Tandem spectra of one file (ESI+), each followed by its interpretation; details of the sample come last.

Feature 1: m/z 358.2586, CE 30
88.1121[9999] (C5H14N+); 111.1020[2929]; 146.1705[3518]; 153.0085[3064].
Annotation?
Ion formula probably C19H36NO5+. The spectrum may be mixed. It comes off at 1737 s.

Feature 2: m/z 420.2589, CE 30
59.0603[6132]; 60.0806[2568]; 69.0698[1819] (C5H9+); 74.0963[6694]; 88.1119[7284]; 95.0852[2536] (C7H11+); 97.0645[9999] (C6H9O+); 99.0438[9540] (C5H7O2+); 101.0593[4499] (C5H9O2+); 102.1274[2202]; 109.0645[2583] (C7H9O+); 111.0800[2417] (C7H11O+); 113.0594[6362] (C6H9O2+); 115.0750[4841] (C6H11O2+); 121.1010[1881] (C9H13+); 123.0803[5414] (C8H11O+); 157.0867[1922]; 169.0859[2646] (C9H13O3+).
Identity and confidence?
Ion formula probably C20H38NO8+. It comes off at 1737 s.

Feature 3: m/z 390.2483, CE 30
74.0965[9999] (C4H12N+); 88.1122[8783] (C5H14N+); 95.0852[6308] (C7H11+); 149.0241[5424]; 242.0662[4958].
Best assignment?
Ion formula probably C19H36NO7+. A better scan would help confirm this. It comes off at 1737 s.

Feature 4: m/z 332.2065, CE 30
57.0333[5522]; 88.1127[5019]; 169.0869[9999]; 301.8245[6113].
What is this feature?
Ion formula probably C16H30NO6+. A better scan would help confirm this. It comes off at 1737 s.

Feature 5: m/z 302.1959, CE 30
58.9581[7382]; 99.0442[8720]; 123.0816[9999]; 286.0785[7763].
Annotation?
Ion formula probably C15H28NO5+. A better scan would help confirm this. It comes off at 1737 s.

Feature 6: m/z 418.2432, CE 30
74.0962[6591] (C4H12N+); 88.1122[9999] (C5H14N+); 113.0597[5200] (C6H9O2+); 277.9716[5073]; 378.6652[5566].
What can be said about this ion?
Ion formula probably C20H36NO8+. This ion alone may not settle the call. It comes off at 1737 s.

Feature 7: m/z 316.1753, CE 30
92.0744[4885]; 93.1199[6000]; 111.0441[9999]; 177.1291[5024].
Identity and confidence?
Ion formula probably C15H26NO6+. The spectrum may be mixed. It comes off at 1738 s.

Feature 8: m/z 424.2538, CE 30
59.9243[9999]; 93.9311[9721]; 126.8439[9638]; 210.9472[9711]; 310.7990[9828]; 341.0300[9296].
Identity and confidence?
Ion formula probably C19H38NO9+. This ion alone may not settle the call. Much of the strong signal is not assigned to this ion. It comes off at 1738 s.

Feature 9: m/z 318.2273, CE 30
97.0645[9999] (C6H9O+); 99.0440[7973] (C5H7O2+); 101.0595[6323] (C5H9O2+); 113.0595[5126] (C6H9O2+); 115.0754[5981] (C6H11O2+); 141.0914[2413] (C8H13O2+); 157.0866[3774]; 169.0876[2483]; 184.7878[2392].
Annotation?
Ion formula probably C16H32NO5+. The spectrum may be mixed. It comes off at 1738 s.

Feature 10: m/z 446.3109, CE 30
79.0933[3325]; 88.1120[9999] (C5H14N+); 91.0524[3066]; 102.1273[3825] (C6H16N+); 126.9835[3142]; 338.8285[3364].
What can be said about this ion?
Ion formula probably C23H44NO7+. A better scan would help confirm this. The spectrum may be mixed. It comes off at 1738 s.

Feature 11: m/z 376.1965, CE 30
97.0646[9999] (C6H9O+); 99.0444[9667] (C5H7O2+); 113.0597[5419] (C6H9O2+); 115.0754[4882] (C6H11O2+); 175.8347[4585].
Annotation?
Ion formula probably C17H30NO8+. The spectrum may be mixed. It comes off at 1738 s.

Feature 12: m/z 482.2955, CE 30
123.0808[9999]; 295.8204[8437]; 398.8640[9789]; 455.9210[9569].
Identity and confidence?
Ion formula probably C22H44NO10+. This ion alone may not settle the call. Much of the strong signal is not assigned to this ion. It comes off at 1738 s.

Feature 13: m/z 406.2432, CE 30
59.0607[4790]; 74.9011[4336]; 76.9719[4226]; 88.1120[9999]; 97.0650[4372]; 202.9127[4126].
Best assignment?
Ion formula probably C19H36NO8+. A better scan would help confirm this. Much of the strong signal is not assigned to this ion. It comes off at 1739 s.

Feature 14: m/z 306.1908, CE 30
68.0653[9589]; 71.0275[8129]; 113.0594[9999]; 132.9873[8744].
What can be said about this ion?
Ion formula probably C14H28NO6+. A better scan would help confirm this. Much of the strong signal is not assigned to this ion. It comes off at 1739 s.

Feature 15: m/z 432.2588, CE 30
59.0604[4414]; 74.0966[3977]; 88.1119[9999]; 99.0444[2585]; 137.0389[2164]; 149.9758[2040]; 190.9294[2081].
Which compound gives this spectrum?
Low-mass fragments fit 88.1119 C5H14N+, 74.0966 C4H12N+, 59.0604 C2H7N2+. No formula scored well. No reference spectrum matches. The spectrum may be mixed. It comes off at 1739 s.

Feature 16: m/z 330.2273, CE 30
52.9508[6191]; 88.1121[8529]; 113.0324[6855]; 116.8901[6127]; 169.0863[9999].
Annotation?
The ion is C17H32NO5+. The spectrum may be mixed. It comes off at 1739 s.

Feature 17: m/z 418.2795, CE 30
70.0033[4306]; 74.0964[9574] (C4H12N+); 88.1118[9999] (C5H14N+); 97.0643[5454] (C6H9O+); 99.0442[6381] (C5H7O2+); 111.0137[3991]; 123.0803[5615] (C8H11O+).
Which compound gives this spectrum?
The ion is C21H40NO7+. A better scan would help confirm this. The spectrum may be mixed. It comes off at 1739 s.

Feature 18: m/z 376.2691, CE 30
59.0606[5820]; 74.0962[3784] (C4H12N+); 88.1121[9999] (C5H14N+); 97.0646[9936] (C6H9O+); 99.0440[7177] (C5H7O2+); 113.0596[6772] (C6H9O2+); 233.7854[3908]; 324.1410[4528].
Annotation?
Ion formula probably C19H38NO6+. A better scan would help confirm this. The spectrum may be mixed. It comes off at 1739 s.

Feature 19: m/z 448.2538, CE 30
77.0977[1764]; 88.1118[9999] (C5H14N+); 97.0644[1781] (C6H9O+); 99.0441[3486] (C5H7O2+); 113.0597[2827] (C6H9O2+); 131.0710[1979]; 144.0237[1603]; 297.3332[2257].
Best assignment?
Ion formula probably C21H38NO9+. The spectrum may be mixed. It comes off at 1739 s.

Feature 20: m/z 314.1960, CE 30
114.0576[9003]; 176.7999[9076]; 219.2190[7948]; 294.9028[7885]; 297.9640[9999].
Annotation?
Ion formula probably C16H28NO5+. A better scan would help confirm this. Much of the strong signal is not assigned to this ion. The spectrum may be mixed. It comes off at 1740 s.

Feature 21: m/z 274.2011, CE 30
101.0598[5668] (C5H9O2+); 111.0805[4936] (C7H11O+); 113.0600[4579] (C6H9O2+); 193.1223[9999] (C12H17O2+ (loss of C2H11NO2)); 239.1280[8098]; 257.1393[5761].
Best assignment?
Ion formula probably C14H28NO4+. The spectrum may be mixed. It comes off at 1740 s.

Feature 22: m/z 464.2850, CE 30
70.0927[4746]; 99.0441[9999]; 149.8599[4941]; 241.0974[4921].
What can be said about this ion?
Ion formula probably C22H42NO9+. A better scan would help confirm this. Much of the strong signal is not assigned to this ion. It comes off at 1740 s.

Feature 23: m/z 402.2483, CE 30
88.1116[9999] (C5H14N+); 102.1280[5361] (C6H16N+); 123.0804[4138] (C8H11O+); 124.8677[3730].
What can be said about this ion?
Ion formula probably C20H36NO7+. A better scan would help confirm this. The spectrum may be mixed. It comes off at 1740 s.

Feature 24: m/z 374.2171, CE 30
74.0962[5673] (C4H12N+); 88.1119[9999] (C5H14N+); 113.0598[3413] (C6H9O2+).
What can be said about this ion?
Ion formula probably C18H32NO7+. A better scan would help confirm this. The spectrum may be mixed. It comes off at 1741 s.

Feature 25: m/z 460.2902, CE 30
54.0406[5493]; 59.0603[5141]; 88.1123[9999] (C5H14N+); 113.0600[6225] (C6H9O2+).
Identity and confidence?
Ion formula probably C23H42NO8+. A better scan would help confirm this. The spectrum may be mixed. It comes off at 1741 s.

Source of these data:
Source: Caenorhabditis elegans
Mass spectrometer: Thermo Orbitrap ID-X Tribrid
Study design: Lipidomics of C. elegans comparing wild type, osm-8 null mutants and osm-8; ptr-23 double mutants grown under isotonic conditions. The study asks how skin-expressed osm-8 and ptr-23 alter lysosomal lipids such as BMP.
Material: whole worms (day 1 adults)
Medium: NGM plates with OP50, 51 mM NaCl
Method: positive mode lipidomics, C18
Genotype: wild type
Time: day 1 adult
Data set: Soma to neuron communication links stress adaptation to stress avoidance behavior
